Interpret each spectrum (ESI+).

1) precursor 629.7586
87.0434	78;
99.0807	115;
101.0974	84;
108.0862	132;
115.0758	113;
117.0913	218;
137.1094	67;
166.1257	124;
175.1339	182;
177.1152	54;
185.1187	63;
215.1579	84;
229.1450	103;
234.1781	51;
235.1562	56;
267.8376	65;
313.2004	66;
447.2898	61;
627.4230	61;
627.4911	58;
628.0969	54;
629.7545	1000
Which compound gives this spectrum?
Small ions: 117.0913 C6H13O2+, 115.0758 C6H11O2+, 99.0807 C6H11O+. No confident formula. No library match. Retention 507 s.

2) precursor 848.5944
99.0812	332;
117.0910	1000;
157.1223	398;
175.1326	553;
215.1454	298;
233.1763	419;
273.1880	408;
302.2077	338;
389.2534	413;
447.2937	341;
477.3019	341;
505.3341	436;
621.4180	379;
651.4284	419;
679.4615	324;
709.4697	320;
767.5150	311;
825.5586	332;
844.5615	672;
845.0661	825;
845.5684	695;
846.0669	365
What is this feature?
Small ions: 117.0910 C6H13O2+, 99.0812 C6H11O+. No confident formula. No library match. Retention 503 s.

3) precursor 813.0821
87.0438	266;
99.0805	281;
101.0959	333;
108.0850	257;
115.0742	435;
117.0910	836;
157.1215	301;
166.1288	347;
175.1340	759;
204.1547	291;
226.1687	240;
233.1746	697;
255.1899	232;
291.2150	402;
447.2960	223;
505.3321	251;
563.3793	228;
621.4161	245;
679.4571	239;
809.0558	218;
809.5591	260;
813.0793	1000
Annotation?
Small ions: 117.0910 C6H13O2+, 99.0805 C6H11O+, 87.0438 C4H7O2+. No confident formula. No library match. Retention 507 s.

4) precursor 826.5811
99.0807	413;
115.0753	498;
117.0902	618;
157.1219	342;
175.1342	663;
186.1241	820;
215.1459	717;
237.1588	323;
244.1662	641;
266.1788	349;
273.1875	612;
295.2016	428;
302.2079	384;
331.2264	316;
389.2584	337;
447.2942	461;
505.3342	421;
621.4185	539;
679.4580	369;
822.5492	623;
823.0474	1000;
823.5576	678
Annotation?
Small ions: 115.0753 C6H11O2+, 99.0807 C6H11O+. No confident formula. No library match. Retention 503 s.

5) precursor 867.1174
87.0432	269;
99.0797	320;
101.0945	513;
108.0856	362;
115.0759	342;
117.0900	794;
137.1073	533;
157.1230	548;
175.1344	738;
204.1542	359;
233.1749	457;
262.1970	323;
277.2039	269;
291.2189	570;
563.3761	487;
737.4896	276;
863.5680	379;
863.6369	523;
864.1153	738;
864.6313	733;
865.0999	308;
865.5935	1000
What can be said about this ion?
Small ions: 157.1230 C9H17O2+, 137.1073 C8H13N2+, 115.0759 C6H11O2+. No confident formula. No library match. Retention 510 s.

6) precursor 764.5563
87.0442	311 = C4H7O2+;
99.0804	335 = C6H11O+;
101.0955	197 = C6H13O+;
108.0859	540;
115.0744	390;
117.0913	764 = C6H13O2+;
137.1065	319;
157.1231	310 = C9H17O2+;
166.1282	291;
175.1327	955 = C9H19O3+;
195.1476	155;
204.1547	536;
231.1617	101 = C15H21NO+•;
233.1754	1000 = C12H25O4+;
234.1799	139;
262.1955	556;
291.2166	384;
320.2379	176 = C23H30N+;
349.2580	204;
367.2708	113;
483.3543	105;
761.5710	130
Identity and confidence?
Tentatively the lipid PC O-36:6 (C44H78NO7P, [M+H]+). A better scan would help confirm this. Retention 502 s.

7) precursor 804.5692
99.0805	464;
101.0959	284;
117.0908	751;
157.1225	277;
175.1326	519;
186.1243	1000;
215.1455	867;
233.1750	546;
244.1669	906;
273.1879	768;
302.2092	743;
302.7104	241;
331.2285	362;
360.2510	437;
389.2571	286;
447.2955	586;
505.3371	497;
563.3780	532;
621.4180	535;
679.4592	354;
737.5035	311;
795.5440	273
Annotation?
Small ions: 157.1225 C9H17O2+, 99.0805 C6H11O+. No confident formula. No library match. Retention 507 s.

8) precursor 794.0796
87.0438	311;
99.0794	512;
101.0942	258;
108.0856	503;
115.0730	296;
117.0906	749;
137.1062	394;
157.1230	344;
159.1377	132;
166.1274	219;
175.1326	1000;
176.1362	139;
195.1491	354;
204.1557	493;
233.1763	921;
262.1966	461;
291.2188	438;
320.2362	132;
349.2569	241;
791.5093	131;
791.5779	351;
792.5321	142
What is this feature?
Small ions: 157.1230 C9H17O2+, 87.0438 C4H7O2+. No confident formula. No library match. Retention 506 s.

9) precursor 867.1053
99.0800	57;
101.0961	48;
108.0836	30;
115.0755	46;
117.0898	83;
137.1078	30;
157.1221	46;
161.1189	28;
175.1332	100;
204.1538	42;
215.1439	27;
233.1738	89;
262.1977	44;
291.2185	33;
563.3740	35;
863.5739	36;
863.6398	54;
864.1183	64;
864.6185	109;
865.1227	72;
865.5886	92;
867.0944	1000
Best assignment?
Small ions: 137.1078 C8H13N2+, 115.0755 C6H11O2+, 101.0961 C6H13O+. No confident formula. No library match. Retention 511 s.

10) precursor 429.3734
81.0689	25;
95.0878	23;
105.0712	13;
131.0872	14;
133.1019	19 = C10H13+;
135.0794	11;
135.1178	26 = C10H15+;
145.1012	17 = C11H13+;
157.1014	16 = C12H13+;
159.1163	44 = C12H15+;
161.0984	16;
175.1127	49 = C12H15O+;
199.1540	15;
201.1261	17;
215.1449	14;
239.1795	12;
253.1946	16;
393.3531	34 = C29H45+ (2 H2O lost);
411.3632	113 = C29H47O+ (H2O lost);
412.3714	34 = C29H48O+•;
413.3688	16;
429.3725	1000 = C29H49O2+ precursor
What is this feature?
Likely formula C29H48O2 ([M+H]+, ion C29H49O2+). Likely class: Steroids and steroid derivatives. Retention 501 s.
Possible structures for C29H48O2 [M+H]+ (probability): CCC(CCC(C)C1CCC2C3C(=O)C=C4CC(O)CCC4(C)C3CCC12C)C(C)C: 23%; 6alpha-hydroxystigmast-4-en-3-one, CCC(CCC(C)C1CCC2C3CC(O)C4=CC(=O)CCC4(C)C3CCC12C)C(C)C: 10%; CCC(CCC(C)C1CCC2C3C(C=O)=C4CC(O)CCC4(C)C3CCC12C)C(C)C: 5%; other: 62%

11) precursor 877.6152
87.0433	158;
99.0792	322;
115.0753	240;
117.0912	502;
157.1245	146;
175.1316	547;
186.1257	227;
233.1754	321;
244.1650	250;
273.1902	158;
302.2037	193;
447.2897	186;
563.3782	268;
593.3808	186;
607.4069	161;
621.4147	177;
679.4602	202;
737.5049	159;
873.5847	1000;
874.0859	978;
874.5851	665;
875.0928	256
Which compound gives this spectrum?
Small ions: 117.0912 C6H13O2+, 115.0753 C6H11O2+. No confident formula. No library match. Retention 509 s.

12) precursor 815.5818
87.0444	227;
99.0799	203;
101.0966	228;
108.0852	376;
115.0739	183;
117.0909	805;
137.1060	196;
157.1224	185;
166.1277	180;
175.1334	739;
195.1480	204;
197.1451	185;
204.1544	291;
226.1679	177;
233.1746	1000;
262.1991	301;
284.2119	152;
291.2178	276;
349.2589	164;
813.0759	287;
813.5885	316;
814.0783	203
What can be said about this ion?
Small ions: 157.1224 C9H17O2+, 101.0966 C6H13O+, 87.0444 C4H7O2+. No confident formula. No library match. Retention 505 s.

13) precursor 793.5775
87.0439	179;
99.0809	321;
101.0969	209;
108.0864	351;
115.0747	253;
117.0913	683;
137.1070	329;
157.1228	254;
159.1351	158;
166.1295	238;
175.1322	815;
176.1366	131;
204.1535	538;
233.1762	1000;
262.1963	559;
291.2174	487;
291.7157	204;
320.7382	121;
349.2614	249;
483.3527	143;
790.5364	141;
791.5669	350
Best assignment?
Small ions: 157.1228 C9H17O2+, 137.1070 C8H13N2+, 117.0913 C6H13O2+, 101.0969 C6H13O+, 99.0809 C6H11O+, 87.0439 C4H7O2+. No confident formula. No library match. Retention 506 s.

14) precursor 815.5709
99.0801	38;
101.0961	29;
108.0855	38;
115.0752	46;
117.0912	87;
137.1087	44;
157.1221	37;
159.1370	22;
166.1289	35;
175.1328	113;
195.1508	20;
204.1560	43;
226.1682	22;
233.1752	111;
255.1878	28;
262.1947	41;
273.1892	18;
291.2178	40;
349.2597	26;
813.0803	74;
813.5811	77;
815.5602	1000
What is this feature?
Small ions: 117.0912 C6H13O2+, 101.0961 C6H13O+. No confident formula. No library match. Retention 506 s.

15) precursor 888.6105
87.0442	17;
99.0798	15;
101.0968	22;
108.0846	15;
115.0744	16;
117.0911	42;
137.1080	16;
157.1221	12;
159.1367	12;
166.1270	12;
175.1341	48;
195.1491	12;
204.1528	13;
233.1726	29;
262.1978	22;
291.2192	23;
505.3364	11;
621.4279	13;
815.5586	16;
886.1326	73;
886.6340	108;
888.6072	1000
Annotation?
Small ions: 137.1080 C8H13N2+, 117.0911 C6H13O2+, 101.0968 C6H13O+, 87.0442 C4H7O2+. No confident formula. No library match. Retention 510 s.
